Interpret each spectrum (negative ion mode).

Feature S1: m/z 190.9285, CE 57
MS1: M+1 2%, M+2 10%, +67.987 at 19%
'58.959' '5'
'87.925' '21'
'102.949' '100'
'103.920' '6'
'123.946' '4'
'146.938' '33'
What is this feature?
Likely inorganic or metal-containing ion. Estimated probability 0.80. RT 580 s.

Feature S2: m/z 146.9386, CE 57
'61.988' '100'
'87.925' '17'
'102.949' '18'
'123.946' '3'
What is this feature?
Likely inorganic or metal-containing ion. Estimated probability 0.80. The spectrum may be mixed. RT 580 s.

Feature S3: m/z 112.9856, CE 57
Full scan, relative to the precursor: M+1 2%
'68.996' '100' CF3- loss of CO2
'112.986' '3' precursor
What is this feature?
Tentatively Trifluoroacetic acid, O=C(O)C(F)(F)F (C2HF3O2, [M-H]-). Class: Carboxylic acids and derivatives. This scan alone may not settle the call. Estimated probability 0.51. RT 580 s.
Chance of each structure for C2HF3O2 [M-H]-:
Trifluoroacetic acid, O=C(O)C(F)(F)F 51%
2,2-difluoro-2-hydroxyacetyl fluoride, O=C(F)C(O)(F)F 8%
3,3,4-trifluorodioxetane, FC1OOC1(F)F 4%
other 37%

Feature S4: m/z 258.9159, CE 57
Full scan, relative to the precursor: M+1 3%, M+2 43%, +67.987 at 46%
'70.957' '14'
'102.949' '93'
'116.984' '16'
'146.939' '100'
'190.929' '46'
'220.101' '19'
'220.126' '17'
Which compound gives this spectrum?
Likely inorganic or metal-containing ion. Estimated probability 0.80. RT 584 s.

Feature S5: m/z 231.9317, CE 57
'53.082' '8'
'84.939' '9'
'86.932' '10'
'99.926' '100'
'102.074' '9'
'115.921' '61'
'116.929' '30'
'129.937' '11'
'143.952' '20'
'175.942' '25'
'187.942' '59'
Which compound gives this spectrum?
Likely inorganic or metal-containing ion. Estimated probability 0.80. RT 584 s.

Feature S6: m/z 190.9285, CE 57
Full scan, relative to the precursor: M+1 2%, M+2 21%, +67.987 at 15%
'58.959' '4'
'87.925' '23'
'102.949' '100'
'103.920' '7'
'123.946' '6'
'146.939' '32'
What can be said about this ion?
Likely inorganic or metal-containing ion. Estimated probability 0.80. RT 584 s.

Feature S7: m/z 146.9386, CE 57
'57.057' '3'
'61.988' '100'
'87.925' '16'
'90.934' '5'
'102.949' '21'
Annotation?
Likely inorganic or metal-containing ion. Estimated probability 0.80. The spectrum may be mixed. RT 584 s.

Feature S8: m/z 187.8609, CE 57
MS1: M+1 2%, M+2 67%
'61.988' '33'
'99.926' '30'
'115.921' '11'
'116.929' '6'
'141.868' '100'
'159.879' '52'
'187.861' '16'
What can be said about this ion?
Likely inorganic or metal-containing ion. Estimated probability 0.80. RT 585 s.

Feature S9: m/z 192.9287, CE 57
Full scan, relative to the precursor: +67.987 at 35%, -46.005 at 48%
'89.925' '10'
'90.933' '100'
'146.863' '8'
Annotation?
Likely inorganic or metal-containing ion. This scan alone may not settle the call. Estimated probability 0.78. RT 586 s.

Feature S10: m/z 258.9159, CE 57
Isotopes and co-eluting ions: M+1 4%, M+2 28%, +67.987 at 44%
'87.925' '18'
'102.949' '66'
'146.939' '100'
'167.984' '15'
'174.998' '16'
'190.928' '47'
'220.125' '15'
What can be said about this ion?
Likely inorganic or metal-containing ion. Estimated probability 0.80. RT 588 s.

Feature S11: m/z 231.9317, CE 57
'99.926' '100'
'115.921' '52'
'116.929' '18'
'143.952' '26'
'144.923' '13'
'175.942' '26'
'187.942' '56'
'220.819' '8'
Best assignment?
Likely inorganic or metal-containing ion. Estimated probability 0.80. RT 588 s.

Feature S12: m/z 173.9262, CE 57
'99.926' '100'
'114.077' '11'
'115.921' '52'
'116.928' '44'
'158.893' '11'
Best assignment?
Likely metal adduct ion. Estimated probability 0.86. RT 588 s.

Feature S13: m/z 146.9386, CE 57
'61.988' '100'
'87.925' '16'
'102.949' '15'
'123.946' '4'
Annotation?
Likely inorganic or metal-containing ion. Estimated probability 0.80. The spectrum may be mixed. RT 589 s.

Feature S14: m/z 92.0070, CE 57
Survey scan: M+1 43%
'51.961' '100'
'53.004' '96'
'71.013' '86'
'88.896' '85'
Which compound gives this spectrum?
Ion formula probably C2H3O4-. The selected precursor is its M+1 isotope peak. RT 589 s.

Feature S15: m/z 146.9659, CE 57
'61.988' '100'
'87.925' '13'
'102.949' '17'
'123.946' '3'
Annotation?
Likely inorganic or metal-containing ion. This scan alone may not settle the call. Estimated probability 0.78. RT 589 s.

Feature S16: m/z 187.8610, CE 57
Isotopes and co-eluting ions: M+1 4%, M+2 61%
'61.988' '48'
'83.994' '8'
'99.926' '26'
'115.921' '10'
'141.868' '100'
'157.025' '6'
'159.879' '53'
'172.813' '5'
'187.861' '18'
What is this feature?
Likely inorganic or metal-containing ion. Estimated probability 0.80. RT 589 s.

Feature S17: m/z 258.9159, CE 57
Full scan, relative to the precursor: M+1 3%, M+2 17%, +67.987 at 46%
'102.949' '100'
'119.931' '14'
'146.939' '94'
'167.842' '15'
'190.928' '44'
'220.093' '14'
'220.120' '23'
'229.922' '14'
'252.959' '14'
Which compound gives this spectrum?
Likely inorganic or metal-containing ion. Estimated probability 0.80. RT 592 s.

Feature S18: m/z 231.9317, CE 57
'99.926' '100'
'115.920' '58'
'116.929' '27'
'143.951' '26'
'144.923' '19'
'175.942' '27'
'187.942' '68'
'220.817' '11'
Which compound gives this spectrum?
Likely inorganic or metal-containing ion. Estimated probability 0.80. RT 592 s.

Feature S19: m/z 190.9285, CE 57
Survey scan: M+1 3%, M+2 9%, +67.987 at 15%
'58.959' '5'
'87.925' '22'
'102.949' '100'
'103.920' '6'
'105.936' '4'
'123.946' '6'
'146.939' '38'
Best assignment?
Likely inorganic or metal-containing ion. Estimated probability 0.80. RT 592 s.

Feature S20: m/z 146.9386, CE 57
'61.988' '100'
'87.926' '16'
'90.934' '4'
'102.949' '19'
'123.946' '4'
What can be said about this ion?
Likely inorganic or metal-containing ion. Estimated probability 0.80. The spectrum may be mixed. RT 593 s.

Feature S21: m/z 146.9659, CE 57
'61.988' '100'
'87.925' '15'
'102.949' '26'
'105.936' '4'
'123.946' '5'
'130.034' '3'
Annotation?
Likely inorganic or metal-containing ion. This scan alone may not settle the call. Estimated probability 0.78. RT 593 s.

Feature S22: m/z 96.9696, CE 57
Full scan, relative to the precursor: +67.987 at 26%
'78.959' '100' CClO2- loss of H2O
'79.958' '7'
'96.969' '12' precursor
Identity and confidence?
Ion formula probably CH2ClO3-. Estimated probability 0.62. RT 594 s.
Chance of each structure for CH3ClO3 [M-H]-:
chloromethanetriol, OC(O)(O)Cl 30%
other 70%

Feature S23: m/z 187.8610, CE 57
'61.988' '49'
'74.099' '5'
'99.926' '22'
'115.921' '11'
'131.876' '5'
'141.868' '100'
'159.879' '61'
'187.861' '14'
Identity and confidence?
Likely inorganic or metal-containing ion. Estimated probability 0.80. RT 594 s.

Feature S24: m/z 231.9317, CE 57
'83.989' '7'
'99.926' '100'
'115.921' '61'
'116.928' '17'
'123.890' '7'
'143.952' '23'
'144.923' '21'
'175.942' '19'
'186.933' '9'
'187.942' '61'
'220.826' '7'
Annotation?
Likely inorganic or metal-containing ion. Estimated probability 0.80. RT 596 s.

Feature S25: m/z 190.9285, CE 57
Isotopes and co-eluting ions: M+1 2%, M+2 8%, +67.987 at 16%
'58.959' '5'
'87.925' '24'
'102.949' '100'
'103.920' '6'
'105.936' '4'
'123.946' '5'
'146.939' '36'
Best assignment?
Likely inorganic or metal-containing ion. Estimated probability 0.80. RT 597 s.

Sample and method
Mass spectrometer: Thermo Q Exactive HF hybrid Orbitrap
Run type: blank
Project: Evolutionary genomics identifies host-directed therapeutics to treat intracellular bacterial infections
